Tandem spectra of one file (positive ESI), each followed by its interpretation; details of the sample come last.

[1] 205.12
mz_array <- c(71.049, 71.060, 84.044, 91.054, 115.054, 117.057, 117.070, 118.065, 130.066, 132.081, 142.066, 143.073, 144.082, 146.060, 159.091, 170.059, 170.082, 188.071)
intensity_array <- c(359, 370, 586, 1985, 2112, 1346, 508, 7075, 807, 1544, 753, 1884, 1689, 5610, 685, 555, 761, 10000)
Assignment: Low-mass fragments fit 159.091 C10H11N2+, 132.081 C9H10N+, 130.066 C9H8N+, 84.044 C4H6NO+. Retention time: 623 s.

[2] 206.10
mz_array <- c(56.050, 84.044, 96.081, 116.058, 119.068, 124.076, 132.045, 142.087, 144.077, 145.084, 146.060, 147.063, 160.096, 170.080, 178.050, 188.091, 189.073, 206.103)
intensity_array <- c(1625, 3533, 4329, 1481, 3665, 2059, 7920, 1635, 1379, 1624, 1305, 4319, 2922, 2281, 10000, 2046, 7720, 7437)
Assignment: Tentative composition C11H13N2O2+. The selected precursor is its M+1 isotope peak. Retention time: 628 s.

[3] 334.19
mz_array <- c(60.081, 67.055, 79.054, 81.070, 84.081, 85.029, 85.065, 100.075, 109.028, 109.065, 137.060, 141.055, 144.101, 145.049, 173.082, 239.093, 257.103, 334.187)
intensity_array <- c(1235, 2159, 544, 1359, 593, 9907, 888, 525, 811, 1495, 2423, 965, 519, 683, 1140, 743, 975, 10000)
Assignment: Low-mass fragments fit 109.065 C7H9O+, 85.029 C4H5O2+, 81.070 C6H9+, 67.055 C5H7+, 60.081 C3H10N+. Often a marker: 85.029 (the acylcarnitine marker); isomers are possible. Retention time: 625 s.

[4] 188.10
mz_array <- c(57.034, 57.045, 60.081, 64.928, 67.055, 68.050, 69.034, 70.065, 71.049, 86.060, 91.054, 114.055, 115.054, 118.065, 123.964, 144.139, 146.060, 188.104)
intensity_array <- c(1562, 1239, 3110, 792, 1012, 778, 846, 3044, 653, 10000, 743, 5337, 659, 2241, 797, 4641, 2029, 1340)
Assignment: Low-mass fragments fit 60.081 C3H10N+. Retention time: 628 s.

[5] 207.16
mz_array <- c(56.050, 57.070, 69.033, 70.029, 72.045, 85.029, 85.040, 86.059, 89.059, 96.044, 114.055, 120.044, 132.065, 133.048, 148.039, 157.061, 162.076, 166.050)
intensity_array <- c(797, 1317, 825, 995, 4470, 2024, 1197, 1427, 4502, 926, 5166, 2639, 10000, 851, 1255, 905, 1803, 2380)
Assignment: Low-mass fragments fit 89.059 C4H9O2+, 57.070 C4H9+, 56.050 C3H6N+. Often a marker: 89.059 (polyethylene glycol unit); isomers are possible. Retention time: 628 s.

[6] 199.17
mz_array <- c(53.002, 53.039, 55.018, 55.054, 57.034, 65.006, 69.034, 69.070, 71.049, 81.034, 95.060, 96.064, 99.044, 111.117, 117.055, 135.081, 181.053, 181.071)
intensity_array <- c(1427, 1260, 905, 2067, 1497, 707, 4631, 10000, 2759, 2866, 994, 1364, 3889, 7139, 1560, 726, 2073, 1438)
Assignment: Low-mass fragments fit 111.117 C8H15+, 99.044 C5H7O2+, 71.049 C4H7O+, 69.070 C5H9+, 69.034 C4H5O+. Retention time: 629 s.

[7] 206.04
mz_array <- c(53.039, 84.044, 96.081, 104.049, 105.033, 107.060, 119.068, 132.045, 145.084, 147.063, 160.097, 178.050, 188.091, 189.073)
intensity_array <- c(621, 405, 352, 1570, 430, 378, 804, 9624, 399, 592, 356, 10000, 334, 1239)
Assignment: Low-mass fragments fit 104.049 C7H6N+, 53.039 C4H5+. Retention time: 631 s.

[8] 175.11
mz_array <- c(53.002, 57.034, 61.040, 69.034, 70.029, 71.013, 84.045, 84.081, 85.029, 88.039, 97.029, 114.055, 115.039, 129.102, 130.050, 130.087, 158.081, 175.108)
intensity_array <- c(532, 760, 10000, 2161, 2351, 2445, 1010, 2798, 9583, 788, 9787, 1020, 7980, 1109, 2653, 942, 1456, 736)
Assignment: Low-mass fragments fit 130.050 C5H8NO3+, 114.055 C5H8NO2+, 85.029 C4H5O2+, 84.081 C5H10N+, 69.034 C4H5O+. Often a marker: 84.081 (lysine or pipecolate immonium); isomers are possible. Retention time: 631 s.

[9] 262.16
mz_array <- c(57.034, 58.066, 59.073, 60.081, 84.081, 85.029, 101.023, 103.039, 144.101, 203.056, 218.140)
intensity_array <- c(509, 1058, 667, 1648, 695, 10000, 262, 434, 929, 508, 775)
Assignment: Low-mass fragments fit 85.029 C4H5O2+, 84.081 C5H10N+, 60.081 C3H10N+, 58.066 C3H8N+, 57.034 C3H5O+. Often a marker: 85.029 (the acylcarnitine marker); isomers are possible. Retention time: 623 s.

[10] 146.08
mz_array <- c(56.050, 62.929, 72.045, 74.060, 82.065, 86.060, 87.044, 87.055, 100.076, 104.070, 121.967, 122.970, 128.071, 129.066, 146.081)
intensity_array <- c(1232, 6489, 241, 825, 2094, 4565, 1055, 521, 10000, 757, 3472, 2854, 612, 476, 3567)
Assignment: Low-mass fragments fit 100.076 C5H10NO+, 87.044 C4H7O2+, 86.060 C4H8NO+, 82.065 C5H8N+, 56.050 C3H6N+. Retention time: 626 s.

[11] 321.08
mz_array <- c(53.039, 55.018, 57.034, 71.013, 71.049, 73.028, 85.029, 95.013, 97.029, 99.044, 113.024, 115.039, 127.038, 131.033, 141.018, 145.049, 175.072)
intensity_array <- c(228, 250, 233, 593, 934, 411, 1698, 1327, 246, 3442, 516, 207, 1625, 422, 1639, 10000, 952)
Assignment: Low-mass fragments fit 145.049 C6H9O4+, 141.018 C6H5O4+, 99.044 C5H7O2+, 95.013 C5H3O2+, 85.029 C4H5O2+. Retention time: 625 s.

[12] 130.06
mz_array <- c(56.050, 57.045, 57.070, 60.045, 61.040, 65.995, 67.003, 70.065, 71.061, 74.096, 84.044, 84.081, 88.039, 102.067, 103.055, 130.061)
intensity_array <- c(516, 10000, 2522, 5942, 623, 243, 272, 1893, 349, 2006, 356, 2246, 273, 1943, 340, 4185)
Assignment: Low-mass fragments fit 102.067 C3H8N3O+, 60.045 C2H6NO+, 57.045 C2H5N2+, 56.050 C3H6N+. Retention time: 633 s.

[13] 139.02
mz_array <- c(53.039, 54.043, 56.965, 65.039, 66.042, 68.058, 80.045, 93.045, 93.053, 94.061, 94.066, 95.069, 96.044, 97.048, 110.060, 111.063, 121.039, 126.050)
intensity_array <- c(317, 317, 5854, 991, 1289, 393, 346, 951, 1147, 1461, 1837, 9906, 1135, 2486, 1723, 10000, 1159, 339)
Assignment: Low-mass fragments fit 93.045 C5H5N2+, 65.039 C5H5+. Retention time: 626 s.

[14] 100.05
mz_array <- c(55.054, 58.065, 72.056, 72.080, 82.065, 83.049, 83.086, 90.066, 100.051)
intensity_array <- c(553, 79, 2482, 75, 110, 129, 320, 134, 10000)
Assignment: Low-mass fragments fit 83.049 C5H7O+, 72.056 C2H6N3+, 55.054 C4H7+. Retention time: 631 s.

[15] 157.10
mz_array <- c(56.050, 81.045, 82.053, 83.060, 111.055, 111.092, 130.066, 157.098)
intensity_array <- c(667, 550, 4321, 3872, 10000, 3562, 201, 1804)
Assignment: No annotation. Retention time: 627 s.

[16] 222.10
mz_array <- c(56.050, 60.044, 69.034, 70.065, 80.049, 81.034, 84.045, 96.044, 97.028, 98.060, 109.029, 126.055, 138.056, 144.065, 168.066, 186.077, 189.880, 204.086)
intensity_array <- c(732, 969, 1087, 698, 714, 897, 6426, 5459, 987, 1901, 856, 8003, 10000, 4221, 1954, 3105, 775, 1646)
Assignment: Low-mass fragments fit 168.066 C8H10NO3+, 98.060 C5H8NO+, 84.045 C4H6NO+, 69.034 C4H5O+, 60.044 C2H6NO+. Often a marker: 84.045 (glutamate or glutamine fragment); isomers are possible. Retention time: 632 s.

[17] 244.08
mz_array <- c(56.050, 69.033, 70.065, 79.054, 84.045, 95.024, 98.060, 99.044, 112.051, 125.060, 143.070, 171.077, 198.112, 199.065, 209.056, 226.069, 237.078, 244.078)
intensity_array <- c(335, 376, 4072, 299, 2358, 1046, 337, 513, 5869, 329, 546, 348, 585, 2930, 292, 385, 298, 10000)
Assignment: Low-mass fragments fit 143.070 C7H11O3+, 112.051 C4H6N3O+, 95.024 C4H3N2O+, 84.045 C4H6NO+, 70.065 C4H8N+. Often a marker: 84.045 (glutamate or glutamine fragment), 70.065 (proline immonium); isomers are possible. Retention time: 630 s.

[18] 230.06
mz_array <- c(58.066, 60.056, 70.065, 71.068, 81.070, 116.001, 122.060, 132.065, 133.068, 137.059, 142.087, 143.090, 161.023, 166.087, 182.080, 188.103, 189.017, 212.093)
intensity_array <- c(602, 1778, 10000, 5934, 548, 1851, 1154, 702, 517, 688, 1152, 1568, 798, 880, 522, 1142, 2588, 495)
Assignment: Low-mass fragments fit 142.087 C7H12NO2+, 122.060 C7H8NO+, 81.070 C6H9+, 70.065 C4H8N+, 58.066 C3H8N+. Often a marker: 70.065 (proline immonium); isomers are possible. Retention time: 627 s.

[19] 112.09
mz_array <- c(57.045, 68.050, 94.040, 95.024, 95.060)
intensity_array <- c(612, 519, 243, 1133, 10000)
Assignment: Not annotated. Retention time: 629 s.

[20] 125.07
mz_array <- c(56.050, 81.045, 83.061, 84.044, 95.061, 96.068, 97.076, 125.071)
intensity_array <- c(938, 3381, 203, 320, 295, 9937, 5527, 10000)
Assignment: Low-mass fragments fit 97.076 C5H9N2+, 81.045 C4H5N2+, 56.050 C3H6N+. Retention time: 632 s.

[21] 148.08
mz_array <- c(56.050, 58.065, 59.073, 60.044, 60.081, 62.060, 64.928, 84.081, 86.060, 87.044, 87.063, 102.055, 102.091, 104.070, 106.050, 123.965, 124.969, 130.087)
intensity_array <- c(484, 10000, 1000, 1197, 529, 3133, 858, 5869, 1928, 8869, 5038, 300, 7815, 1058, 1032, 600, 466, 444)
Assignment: Low-mass fragments fit 102.091 C5H12NO+, 86.060 C4H8NO+, 84.081 C5H10N+, 62.060 C2H8NO+, 58.065 C3H8N+. Often a marker: 84.081 (lysine or pipecolate immonium); isomers are possible. Retention time: 624 s.

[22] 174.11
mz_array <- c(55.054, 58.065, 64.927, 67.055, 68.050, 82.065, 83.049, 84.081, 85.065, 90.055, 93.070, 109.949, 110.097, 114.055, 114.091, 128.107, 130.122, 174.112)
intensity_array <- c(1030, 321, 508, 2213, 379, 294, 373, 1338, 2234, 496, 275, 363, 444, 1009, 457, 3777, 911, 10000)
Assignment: Low-mass fragments fit 114.055 C5H8NO2+. Retention time: 629 s.

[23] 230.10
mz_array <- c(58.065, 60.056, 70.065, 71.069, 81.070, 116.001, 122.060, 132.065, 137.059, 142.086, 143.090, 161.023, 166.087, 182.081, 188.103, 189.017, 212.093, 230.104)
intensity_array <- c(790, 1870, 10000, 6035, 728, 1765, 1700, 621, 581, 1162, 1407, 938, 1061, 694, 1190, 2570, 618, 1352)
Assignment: Low-mass fragments fit 132.065 C5H10NO3+, 81.070 C6H9+, 70.065 C4H8N+, 58.065 C3H8N+. Often a marker: 70.065 (proline immonium); isomers are possible. Retention time: 628 s.

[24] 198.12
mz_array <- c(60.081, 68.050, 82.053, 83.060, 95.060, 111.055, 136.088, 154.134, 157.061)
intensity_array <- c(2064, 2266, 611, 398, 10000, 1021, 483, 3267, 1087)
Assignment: Low-mass fragments fit 60.081 C3H10N+. Retention time: 623 s.

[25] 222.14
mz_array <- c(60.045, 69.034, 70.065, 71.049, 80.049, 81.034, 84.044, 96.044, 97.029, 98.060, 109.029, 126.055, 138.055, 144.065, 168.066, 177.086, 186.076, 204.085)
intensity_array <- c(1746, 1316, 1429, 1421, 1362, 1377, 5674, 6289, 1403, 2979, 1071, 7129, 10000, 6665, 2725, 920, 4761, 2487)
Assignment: No annotation. Retention time: 624 s.

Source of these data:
Organism: Homo sapiens
MS platform: Q Exactive
Run details: smoking: Smoker; extract: chloroform/methanol/water (1:3:1); material: urine; clinical group: resistant hypertension patients; method: pHILIC, Q Exactive, positive mode MS/MS
Study: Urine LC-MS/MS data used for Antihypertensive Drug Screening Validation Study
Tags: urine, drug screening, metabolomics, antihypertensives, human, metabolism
